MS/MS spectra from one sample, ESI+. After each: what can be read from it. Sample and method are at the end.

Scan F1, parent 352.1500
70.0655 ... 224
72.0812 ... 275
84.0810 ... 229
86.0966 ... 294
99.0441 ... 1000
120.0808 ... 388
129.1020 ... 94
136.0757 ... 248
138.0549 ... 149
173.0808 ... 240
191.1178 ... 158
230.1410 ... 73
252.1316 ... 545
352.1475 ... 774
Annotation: Ranked ion formulas (unconfirmed): C16H22N3O6+ (95% of fragment height). Top candidate: [M+H]+ of C16H21N3O6. If C16H22N3O6+: main product ions: 191.1178 C11H15N2O+, 173.0808 C8H13O4+, 138.0549 C7H8NO2+, 136.0757 C8H10NO+, 129.1020 C6H13N2O+, 120.0808 C8H10N+, 99.0441 C5H7O2+, 86.0966 C5H12N+, 84.0810 C5H10N+, 72.0812 C4H10N+, 70.0655 C4H8N+. RT = 0.8 min

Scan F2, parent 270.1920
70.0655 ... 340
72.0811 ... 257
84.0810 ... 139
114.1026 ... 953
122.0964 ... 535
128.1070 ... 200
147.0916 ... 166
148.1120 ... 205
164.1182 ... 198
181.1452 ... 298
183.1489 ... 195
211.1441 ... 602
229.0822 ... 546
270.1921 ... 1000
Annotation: Ion formula probably C12H24N5O2+. RT = 0.8 min.
Structure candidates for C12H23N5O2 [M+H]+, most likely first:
cyclo(L-Leu-Arg), CC(C)CC1NC(=O)C(CCCNC(=N)N)NC1=O: 0.10
none of these: 0.90
Assigned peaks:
70.0655: C4H8N+
72.0811: C4H10N+
84.0810: C5H10N+
114.1026: C5H12N3+
122.0964: C8H12N+
128.1070: C7H14NO+
147.0916: C9H11N2+
148.1120: C10H14N+
164.1182: C9H14N3+
181.1452: C9H17N4+
183.1489: C10H19N2O+
211.1441: C11H19N2O2+
270.1921: C12H24N5O2+ precursor

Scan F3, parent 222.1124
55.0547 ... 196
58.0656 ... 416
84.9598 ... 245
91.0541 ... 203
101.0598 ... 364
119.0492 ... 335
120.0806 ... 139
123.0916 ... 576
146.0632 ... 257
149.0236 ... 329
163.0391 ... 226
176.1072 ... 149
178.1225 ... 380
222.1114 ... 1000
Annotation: Likely formula C12H15NO3 ([M+H]+, ion C12H16NO3+). RT = 0.8 min.
Assigned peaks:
55.0547: C4H7+
58.0656: C3H8N+
91.0541: C7H7+
101.0598: C5H9O2+
119.0492: C8H7O+
120.0806: C8H10N+
149.0236: C8H5O3+
163.0391: C9H7O3+
176.1072: C11H14NO+
178.1225: C11H16NO+
222.1114: C12H16NO3+ precursor

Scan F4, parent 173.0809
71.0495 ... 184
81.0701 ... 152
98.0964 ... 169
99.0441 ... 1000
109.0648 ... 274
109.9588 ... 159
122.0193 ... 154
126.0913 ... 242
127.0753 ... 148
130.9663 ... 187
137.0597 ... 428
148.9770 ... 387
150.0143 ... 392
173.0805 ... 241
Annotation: Likely formula C8H12O4 ([M+H]+, ion C8H13O4+). RT = 0.8 min.
Assigned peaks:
71.0495: C4H7O+
81.0701: C6H9+
99.0441: C5H7O2+
109.0648: C7H9O+
127.0753: C7H11O2+
137.0597: C8H9O2+
173.0805: C8H13O4+ precursor

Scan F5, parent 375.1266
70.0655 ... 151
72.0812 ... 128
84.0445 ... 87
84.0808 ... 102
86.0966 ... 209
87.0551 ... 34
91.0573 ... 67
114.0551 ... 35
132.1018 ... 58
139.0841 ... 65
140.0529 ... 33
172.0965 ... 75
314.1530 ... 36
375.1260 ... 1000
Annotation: Low-mass fragments fit 114.0551 C5H8NO2+, 87.0551 C3H7N2O+, 86.0966 C5H12N+, 84.0808 C5H10N+, 84.0445 C4H6NO+, 72.0812 C4H10N+, 70.0655 C4H8N+. RT = 0.8 min

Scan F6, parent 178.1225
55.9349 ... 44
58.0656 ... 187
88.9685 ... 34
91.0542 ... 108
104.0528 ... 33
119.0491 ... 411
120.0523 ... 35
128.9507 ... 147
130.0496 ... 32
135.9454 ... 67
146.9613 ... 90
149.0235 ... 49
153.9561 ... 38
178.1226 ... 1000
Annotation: [M]+ of C11H16NO; a weak lead is trimethyl(phenacyl)azanium, C[N+](C)(C)CC(=O)c1ccccc1 or something close to it. RT = 0.9 min.
Structure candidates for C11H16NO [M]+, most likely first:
trimethyl(phenacyl)azanium, C[N+](C)(C)CC(=O)c1ccccc1: 0.36
none of these: 0.64
Assigned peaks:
58.0656: C3H8N+
91.0542: C7H7+
119.0491: C8H7O+
178.1226: C11H16NO+ precursor

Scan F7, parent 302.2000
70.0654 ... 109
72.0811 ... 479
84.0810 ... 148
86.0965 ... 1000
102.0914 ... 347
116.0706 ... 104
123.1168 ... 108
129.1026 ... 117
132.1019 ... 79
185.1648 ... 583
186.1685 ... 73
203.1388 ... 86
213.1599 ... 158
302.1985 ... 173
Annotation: Low-mass fragments fit 129.1026 C6H13N2O+, 123.1168 C9H15+, 86.0965 C5H12N+, 84.0810 C5H10N+, 72.0811 C4H10N+, 70.0654 C4H8N+. RT = 0.8 min

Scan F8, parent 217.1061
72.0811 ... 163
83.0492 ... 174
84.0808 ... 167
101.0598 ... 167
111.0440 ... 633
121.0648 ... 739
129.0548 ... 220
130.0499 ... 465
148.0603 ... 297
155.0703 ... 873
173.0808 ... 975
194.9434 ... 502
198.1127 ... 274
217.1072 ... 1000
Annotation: Ion formula probably C9H14N4NaO+. RT = 0.9 min

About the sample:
Organism: Rattus norvegicus
Mass spectrometer: Q Exactive
Preparation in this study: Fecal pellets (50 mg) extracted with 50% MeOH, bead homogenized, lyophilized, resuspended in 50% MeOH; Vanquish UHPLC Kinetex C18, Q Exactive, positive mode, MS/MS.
Run details: material: feces
Dataset: ONR RatStudy
Tags: Sleep Deprivation
Repository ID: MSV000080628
